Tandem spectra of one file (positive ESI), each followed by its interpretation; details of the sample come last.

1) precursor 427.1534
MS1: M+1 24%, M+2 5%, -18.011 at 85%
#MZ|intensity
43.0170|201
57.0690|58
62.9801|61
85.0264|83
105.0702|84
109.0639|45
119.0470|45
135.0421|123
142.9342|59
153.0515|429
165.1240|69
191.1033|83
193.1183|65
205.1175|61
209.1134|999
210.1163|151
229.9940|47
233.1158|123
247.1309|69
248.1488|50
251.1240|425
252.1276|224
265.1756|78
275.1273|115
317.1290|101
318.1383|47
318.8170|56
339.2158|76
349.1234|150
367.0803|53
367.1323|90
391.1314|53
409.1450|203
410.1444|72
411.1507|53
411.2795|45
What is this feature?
Ion formula probably C20H27O10+. A better scan would help confirm this. Much of the strong signal is not assigned to this ion. It comes off at 11.1 min. CE 20.

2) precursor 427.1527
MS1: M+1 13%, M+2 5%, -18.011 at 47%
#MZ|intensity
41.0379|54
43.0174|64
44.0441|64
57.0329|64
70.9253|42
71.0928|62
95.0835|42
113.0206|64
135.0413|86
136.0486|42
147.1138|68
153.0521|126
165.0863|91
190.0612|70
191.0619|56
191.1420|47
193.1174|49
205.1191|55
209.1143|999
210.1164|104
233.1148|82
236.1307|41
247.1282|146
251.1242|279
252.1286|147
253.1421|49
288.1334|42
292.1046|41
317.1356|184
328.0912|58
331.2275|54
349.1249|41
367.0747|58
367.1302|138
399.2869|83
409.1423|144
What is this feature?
Ion formula probably C20H27O10+. A better scan would help confirm this. It comes off at 11.1 min. CE 20.
Peak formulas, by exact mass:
- 409.1423: C20H25O9+ (H2O lost)
- 349.1249: C18H21O7+ (C2H6O3 lost)
- 317.1356: C18H21O5+
- 253.1421: C14H21O4+
- 251.1242: C14H19O4+
- 233.1148: C14H17O3+
- 209.1143: C12H17O3+
- 205.1191: C13H17O2+
- 191.1420: C13H19O+
- 153.0521: C8H9O3+
- 95.0835: C7H11+
- 57.0329: C3H5O+
- 43.0174: C2H3O+
- 41.0379: C3H5+

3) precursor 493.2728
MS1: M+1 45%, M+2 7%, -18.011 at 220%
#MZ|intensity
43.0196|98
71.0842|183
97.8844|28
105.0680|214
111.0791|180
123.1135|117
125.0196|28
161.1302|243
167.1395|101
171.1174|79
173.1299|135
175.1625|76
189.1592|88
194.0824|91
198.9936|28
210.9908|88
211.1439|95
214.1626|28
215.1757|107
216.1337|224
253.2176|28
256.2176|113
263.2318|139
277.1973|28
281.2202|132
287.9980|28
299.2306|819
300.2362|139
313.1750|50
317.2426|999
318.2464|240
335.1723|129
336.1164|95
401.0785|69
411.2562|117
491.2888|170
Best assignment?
Ion formula probably C27H41O8+. A better scan would help confirm this. It comes off at 11.1 min. CE 20.
Peak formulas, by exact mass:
- 335.1723: C15H27O8+
- 317.2426: C21H33O2+
- 313.1750: C20H25O3+
- 173.1299: C13H17+
- 171.1174: C13H15+
- 161.1302: C12H17+
- 111.0791: C7H11O+
- 105.0680: C8H9+
- 71.0842: C5H11+

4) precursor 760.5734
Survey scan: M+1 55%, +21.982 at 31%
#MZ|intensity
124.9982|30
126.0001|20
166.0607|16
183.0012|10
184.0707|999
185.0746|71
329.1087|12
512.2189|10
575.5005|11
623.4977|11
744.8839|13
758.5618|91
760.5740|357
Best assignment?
Ion C42H83NO8P+, likely [M+H]+ of C42H82NO8P; structure open. A better scan would help confirm this. It comes off at 11.1 min. CE 20.
Peak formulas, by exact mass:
- 760.5740: precursor
- 184.0707: C5H15NO4P+

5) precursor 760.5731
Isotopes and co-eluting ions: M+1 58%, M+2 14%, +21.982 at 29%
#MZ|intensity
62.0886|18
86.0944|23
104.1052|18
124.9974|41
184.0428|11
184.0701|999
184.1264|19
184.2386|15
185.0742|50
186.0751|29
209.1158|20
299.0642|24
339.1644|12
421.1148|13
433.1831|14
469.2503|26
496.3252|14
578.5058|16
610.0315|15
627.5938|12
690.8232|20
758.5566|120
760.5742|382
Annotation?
Composition C42H83NO8P+; not identified further. Class: Glycerophospholipids. A better scan would help confirm this. It comes off at 11.1 min. CE 20.
Peak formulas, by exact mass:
- 760.5742: precursor
- 124.9974: C2H6O4P+

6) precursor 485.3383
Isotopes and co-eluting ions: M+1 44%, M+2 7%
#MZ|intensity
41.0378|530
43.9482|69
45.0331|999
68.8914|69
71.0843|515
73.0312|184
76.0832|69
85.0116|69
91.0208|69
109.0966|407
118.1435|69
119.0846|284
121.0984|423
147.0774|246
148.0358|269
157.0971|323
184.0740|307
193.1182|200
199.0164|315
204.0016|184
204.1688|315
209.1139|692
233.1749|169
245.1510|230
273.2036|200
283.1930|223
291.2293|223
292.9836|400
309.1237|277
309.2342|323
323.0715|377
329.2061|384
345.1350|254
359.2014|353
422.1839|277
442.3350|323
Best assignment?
Neutral losses: HNCO to 442.3350. By mass alone: 71.0843 C5H11+, 45.0331 C2H5O+, 41.0378 C3H5+. No confident formula. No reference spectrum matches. It comes off at 11.1 min. CE 20.

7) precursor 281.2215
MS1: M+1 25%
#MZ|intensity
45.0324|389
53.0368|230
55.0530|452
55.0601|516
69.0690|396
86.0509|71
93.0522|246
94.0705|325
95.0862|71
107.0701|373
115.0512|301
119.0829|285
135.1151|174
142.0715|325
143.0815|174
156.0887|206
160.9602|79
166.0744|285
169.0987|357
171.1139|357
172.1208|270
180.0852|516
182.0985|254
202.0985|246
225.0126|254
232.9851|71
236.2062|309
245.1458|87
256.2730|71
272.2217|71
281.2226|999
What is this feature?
Ion formula probably C21H29+. This ion alone may not settle the call. Much of the strong signal is not assigned to this ion. It comes off at 11.1 min. CE 20.

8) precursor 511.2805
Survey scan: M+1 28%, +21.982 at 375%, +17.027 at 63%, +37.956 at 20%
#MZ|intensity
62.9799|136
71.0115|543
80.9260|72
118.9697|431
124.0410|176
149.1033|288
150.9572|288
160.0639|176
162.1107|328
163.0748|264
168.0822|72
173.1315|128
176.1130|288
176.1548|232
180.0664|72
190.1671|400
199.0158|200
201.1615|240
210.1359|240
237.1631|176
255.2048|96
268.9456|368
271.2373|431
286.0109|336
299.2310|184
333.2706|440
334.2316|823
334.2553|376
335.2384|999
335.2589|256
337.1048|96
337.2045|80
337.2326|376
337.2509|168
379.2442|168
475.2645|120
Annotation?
Ion formula probably C27H43O9+. This ion alone may not settle the call. It comes off at 11.1 min. CE 20.

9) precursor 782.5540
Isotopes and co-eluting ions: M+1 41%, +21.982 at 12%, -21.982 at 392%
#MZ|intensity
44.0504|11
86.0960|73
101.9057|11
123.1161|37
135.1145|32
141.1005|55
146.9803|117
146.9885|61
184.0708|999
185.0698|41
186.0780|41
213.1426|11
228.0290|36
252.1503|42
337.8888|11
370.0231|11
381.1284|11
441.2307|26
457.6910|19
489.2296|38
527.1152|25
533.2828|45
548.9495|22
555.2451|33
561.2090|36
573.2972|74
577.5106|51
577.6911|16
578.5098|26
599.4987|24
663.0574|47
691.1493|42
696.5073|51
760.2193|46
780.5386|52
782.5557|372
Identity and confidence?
Ion formula probably C42H82NNaO8P+. A better scan would help confirm this. It comes off at 11.1 min. CE 20.
Peak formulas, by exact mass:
- 782.5557: precursor
- 146.9803: C2H5NaO4P+
- 86.0960: C5H12N+

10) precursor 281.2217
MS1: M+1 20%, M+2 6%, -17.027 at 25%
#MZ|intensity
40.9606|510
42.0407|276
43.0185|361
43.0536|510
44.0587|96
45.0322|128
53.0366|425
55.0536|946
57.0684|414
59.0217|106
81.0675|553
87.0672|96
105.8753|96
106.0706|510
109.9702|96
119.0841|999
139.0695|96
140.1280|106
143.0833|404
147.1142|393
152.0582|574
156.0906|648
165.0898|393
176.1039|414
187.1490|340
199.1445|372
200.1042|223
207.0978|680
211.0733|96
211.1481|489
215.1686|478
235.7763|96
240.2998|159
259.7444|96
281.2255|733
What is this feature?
By mass alone: 57.0684 C4H9+, 55.0536 C4H7+, 45.0322 C2H5O+, 43.0536 C3H7+, 43.0185 C2H3O+. No confident formula. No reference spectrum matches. It comes off at 11.1 min. CE 20.

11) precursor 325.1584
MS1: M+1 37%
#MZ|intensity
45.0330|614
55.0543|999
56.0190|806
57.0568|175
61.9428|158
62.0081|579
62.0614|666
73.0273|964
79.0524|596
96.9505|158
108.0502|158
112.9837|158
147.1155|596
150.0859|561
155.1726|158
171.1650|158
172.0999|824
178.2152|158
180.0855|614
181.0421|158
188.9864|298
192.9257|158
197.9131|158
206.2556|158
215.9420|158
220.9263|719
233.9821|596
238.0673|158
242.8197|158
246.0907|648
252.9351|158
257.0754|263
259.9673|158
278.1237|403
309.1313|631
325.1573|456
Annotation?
By mass alone: 73.0273 C3H5O2+, 62.0614 C2H8NO+, 55.0543 C4H7+, 45.0330 C2H5O+. No confident formula. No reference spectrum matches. It comes off at 11.1 min. CE 20.

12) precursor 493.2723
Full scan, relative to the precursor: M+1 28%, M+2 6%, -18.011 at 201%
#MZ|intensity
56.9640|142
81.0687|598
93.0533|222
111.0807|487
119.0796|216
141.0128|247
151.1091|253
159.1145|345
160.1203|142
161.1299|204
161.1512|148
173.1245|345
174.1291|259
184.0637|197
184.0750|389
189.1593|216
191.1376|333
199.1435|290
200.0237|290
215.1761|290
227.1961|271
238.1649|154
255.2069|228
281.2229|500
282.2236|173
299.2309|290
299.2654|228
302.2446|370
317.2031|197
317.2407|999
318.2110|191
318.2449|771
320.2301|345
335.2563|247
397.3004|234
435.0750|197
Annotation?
Neutral losses: C6H8O6 to 317.2407. By mass alone: 161.1512 C9H21O2+, 93.0533 C3H9O3+. No confident formula. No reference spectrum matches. It comes off at 11.1 min. CE 20.

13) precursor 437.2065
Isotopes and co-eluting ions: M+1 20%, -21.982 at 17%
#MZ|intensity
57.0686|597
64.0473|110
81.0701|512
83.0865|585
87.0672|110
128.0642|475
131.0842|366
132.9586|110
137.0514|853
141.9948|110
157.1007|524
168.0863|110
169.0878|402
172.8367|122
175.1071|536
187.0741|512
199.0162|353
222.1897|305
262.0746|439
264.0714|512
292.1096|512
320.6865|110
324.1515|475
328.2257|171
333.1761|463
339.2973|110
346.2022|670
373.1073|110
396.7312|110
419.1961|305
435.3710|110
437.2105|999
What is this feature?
Ion formula probably C21H34NaO8+. A better scan would help confirm this. It comes off at 11.1 min. CE 20.

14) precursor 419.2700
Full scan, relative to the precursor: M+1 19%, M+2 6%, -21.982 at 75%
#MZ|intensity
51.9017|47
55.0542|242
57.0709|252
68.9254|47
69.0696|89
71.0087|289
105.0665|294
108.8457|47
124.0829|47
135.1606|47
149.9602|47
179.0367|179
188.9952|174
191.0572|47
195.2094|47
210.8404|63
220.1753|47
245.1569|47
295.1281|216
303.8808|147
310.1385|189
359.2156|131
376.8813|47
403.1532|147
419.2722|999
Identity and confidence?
By mass alone: 69.0696 C5H9+, 57.0709 C4H9+, 55.0542 C4H7+. No confident formula. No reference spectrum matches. It comes off at 11.1 min. CE 20.

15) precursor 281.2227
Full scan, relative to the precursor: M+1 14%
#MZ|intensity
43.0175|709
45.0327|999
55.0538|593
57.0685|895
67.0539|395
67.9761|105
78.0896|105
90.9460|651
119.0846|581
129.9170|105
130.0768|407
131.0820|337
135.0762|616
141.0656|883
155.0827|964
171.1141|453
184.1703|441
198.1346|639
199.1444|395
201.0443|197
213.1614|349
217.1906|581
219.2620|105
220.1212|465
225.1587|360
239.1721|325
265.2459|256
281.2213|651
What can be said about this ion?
Neutral losses: C4H8 to 225.1587, C5H8 to 213.1614. By mass alone: 57.0685 C4H9+, 55.0538 C4H7+, 45.0327 C2H5O+, 43.0175 C2H3O+. No confident formula. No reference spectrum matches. It comes off at 11.1 min. CE 20.

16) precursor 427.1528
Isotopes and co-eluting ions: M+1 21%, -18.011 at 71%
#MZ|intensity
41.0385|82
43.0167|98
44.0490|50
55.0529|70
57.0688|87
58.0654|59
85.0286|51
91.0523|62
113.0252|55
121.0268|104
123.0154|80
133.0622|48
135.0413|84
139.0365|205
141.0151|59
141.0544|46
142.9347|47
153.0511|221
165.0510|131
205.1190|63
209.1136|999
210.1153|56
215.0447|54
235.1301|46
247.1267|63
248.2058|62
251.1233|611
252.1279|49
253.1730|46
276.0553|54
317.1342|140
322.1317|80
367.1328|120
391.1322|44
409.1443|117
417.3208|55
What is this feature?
Ion formula probably C20H27O10+. A better scan would help confirm this. Much of the strong signal is not assigned to this ion. It comes off at 11.1 min. CE 20.

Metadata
Organism: Homo sapiens
Instrument: Bruker TIMS tof MS
Extract: untreated raw urine
Material: urine
Sample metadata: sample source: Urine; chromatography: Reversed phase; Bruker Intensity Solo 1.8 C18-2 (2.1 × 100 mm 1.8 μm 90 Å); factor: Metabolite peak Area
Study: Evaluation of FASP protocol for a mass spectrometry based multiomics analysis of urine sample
